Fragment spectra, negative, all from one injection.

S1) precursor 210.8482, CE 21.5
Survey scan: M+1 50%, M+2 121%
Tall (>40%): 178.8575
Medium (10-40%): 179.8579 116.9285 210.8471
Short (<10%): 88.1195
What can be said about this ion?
Reads as inorganic or metal-containing ion. (p = 0.80). Retention 2212 s.

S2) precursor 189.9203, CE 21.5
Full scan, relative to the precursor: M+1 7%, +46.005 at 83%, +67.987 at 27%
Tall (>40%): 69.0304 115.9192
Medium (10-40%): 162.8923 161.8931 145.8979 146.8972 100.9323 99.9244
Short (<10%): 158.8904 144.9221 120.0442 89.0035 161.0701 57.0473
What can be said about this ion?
Reads as inorganic or metal-containing ion. (p = 0.80). Retention 2212 s.

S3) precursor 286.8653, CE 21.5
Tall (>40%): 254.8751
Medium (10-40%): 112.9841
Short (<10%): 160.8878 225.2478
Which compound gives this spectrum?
Reads as inorganic or metal-containing ion. A better scan would help confirm this. (p = 0.78). Retention 2213 s.

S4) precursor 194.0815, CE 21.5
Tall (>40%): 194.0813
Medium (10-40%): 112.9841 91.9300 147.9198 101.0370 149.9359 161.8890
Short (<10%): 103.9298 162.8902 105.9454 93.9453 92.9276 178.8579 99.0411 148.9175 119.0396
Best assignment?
Reads as inorganic or metal-containing ion. A better scan would help confirm this. (p = 0.78) The spectrum may be mixed. Retention 2214 s.

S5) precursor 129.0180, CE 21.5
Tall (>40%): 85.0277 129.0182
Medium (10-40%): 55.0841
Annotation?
Reads as inorganic or metal-containing ion. A better scan would help confirm this. (p = 0.78) The spectrum may be mixed. Retention 2214 s.

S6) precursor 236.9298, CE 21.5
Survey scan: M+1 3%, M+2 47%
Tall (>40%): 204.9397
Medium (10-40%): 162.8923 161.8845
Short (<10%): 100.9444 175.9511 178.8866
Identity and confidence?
Reads as inorganic or metal-containing ion. (p = 0.80). Retention 2215 s.

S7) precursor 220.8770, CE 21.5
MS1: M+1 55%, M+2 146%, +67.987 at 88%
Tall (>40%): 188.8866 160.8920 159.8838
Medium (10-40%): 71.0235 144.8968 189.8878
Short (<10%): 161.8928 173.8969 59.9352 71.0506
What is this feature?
Reads as inorganic or metal-containing ion. (p = 0.80). Retention 2215 s.

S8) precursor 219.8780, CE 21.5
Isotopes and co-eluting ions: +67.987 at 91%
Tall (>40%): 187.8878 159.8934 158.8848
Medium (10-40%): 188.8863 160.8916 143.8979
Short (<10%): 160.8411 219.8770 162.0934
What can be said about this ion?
Reads as inorganic or metal-containing ion. (p = 0.80). Retention 2215 s.

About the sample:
Organism: Solanum lycopersicum
Instrument: Thermo Q Exactive Plus Orbitrap
Run details: strain: Moneymaker; method: C30 reversed phase, negative mode; treatment: hypoxia (48 h waterlogging); extract: isopropanol/chloroform/methanol lipid extraction; material: roots; chromatography: Reversed phase; Thermo Accucore C30 (150 x 2.1mm,2.6um)
Data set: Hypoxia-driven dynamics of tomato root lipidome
